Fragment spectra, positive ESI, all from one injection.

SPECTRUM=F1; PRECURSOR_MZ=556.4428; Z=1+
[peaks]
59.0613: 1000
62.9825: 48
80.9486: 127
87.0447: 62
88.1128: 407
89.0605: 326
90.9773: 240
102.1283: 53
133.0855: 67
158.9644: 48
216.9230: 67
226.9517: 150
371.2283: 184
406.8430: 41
Best ion formula, uncertain: C28H62NO9+. The call may need more than this one scan. Some main peaks are unassigned, so the spectrum may be mixed. tR 1132 s.

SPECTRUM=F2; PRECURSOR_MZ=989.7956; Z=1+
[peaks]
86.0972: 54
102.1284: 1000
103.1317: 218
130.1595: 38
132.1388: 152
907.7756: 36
By mass alone: 132.1388 C7H18NO+, 102.1284 C6H16N+, 86.0972 C5H12N+. tR 1006 s.

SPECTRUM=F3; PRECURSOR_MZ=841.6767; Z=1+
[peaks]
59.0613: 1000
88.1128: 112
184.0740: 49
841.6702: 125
By mass alone: 88.1128 C5H14N+, 59.0613 C2H7N2+. tR 969 s.

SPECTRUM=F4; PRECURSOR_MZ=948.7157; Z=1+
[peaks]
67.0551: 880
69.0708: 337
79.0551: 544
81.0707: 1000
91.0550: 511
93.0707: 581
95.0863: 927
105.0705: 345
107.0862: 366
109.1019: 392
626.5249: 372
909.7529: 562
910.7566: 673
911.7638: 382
By mass alone: 95.0863 C7H11+, 81.0707 C6H9+, 67.0551 C5H7+. tR 952 s.

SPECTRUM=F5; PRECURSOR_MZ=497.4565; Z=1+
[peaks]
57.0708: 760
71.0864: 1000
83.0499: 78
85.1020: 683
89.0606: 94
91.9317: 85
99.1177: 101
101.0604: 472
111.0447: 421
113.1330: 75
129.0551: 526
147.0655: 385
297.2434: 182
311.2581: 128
The ion is C31H61O4+. Class: Fatty Acyls. This scan alone may not settle the call. tR 1035 s.

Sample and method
Organism: Homo sapiens
Mass spectrometer: Q-Exactive
Preparation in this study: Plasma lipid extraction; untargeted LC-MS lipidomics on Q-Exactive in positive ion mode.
Clinical group: early-stage lung cancer
Material: plasma
Method: positive mode LC-MS, Q-Exactive
Dataset: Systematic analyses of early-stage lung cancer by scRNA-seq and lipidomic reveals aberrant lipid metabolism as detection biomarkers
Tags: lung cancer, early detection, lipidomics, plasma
